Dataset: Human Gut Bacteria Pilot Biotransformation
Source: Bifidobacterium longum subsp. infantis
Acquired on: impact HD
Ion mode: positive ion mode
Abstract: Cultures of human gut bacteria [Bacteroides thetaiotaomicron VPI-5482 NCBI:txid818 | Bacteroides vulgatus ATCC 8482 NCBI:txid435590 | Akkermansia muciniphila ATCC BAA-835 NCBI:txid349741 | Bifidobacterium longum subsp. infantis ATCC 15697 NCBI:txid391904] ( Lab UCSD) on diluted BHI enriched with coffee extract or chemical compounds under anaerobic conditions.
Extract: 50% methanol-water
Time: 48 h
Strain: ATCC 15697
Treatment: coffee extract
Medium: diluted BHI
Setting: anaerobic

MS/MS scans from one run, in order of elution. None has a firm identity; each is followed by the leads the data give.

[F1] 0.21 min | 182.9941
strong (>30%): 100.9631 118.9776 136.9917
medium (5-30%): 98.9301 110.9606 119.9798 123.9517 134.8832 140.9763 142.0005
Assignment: Reads as inorganic or metal-containing ion.

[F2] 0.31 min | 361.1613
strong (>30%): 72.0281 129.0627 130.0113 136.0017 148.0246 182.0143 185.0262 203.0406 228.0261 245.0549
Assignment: Not annotated.

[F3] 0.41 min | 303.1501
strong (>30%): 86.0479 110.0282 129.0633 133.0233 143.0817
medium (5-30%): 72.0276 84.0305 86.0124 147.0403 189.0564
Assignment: Unknown.

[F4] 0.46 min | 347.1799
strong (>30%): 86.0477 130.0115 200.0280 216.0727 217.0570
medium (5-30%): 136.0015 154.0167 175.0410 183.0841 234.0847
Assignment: Unknown.

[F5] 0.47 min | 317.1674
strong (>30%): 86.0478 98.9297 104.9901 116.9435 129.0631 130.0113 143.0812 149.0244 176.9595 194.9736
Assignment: Unknown.

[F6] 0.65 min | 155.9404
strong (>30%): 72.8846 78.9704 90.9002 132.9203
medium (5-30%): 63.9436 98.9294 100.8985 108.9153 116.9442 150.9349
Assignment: Reads as inorganic or metal-containing ion.

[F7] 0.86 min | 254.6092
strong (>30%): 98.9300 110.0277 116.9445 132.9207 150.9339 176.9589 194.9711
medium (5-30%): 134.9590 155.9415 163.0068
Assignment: Reads as inorganic or metal-containing ion.

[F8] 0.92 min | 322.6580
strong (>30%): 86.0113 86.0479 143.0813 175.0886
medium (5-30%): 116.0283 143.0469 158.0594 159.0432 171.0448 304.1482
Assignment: No annotation.

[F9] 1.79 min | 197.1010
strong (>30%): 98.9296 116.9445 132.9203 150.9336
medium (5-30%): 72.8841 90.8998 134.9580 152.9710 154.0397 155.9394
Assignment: Not annotated.

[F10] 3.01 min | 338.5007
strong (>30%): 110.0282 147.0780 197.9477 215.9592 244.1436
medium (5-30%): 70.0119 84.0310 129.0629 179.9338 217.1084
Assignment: Unknown.

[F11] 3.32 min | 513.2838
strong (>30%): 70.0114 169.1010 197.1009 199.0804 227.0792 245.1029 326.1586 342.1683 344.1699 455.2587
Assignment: Unassigned.

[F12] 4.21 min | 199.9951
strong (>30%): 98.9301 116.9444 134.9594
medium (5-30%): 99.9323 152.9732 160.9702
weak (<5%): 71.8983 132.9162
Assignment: Reads as inorganic or metal-containing ion.

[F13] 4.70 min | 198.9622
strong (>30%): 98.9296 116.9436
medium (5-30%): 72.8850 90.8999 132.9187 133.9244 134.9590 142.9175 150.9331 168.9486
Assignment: Reads as inorganic or metal-containing ion.

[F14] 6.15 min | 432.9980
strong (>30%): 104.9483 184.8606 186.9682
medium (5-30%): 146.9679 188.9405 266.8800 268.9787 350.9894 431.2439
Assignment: Reads as inorganic or metal-containing ion.

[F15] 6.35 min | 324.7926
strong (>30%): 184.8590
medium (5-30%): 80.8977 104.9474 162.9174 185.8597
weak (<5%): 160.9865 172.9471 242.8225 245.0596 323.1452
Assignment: Reads as inorganic or metal-containing ion.

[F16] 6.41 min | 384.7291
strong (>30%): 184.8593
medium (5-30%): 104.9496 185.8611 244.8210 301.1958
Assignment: Reads as inorganic or metal-containing ion.

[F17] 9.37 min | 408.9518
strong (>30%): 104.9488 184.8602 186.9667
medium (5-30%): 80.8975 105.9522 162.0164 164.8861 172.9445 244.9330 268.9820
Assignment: Reads as inorganic or metal-containing ion.

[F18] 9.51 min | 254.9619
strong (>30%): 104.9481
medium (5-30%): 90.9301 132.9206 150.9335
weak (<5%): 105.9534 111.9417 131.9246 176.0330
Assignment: Reads as inorganic or metal-containing ion.

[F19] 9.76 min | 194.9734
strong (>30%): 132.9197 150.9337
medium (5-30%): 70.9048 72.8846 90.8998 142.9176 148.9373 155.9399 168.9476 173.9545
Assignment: Reads as inorganic or metal-containing ion.

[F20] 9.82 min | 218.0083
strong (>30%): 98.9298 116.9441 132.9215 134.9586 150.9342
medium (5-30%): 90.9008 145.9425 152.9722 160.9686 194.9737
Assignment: Reads as inorganic or metal-containing ion.

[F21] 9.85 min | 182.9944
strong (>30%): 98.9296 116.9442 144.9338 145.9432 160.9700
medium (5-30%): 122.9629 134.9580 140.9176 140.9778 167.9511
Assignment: Reads as inorganic or metal-containing ion.
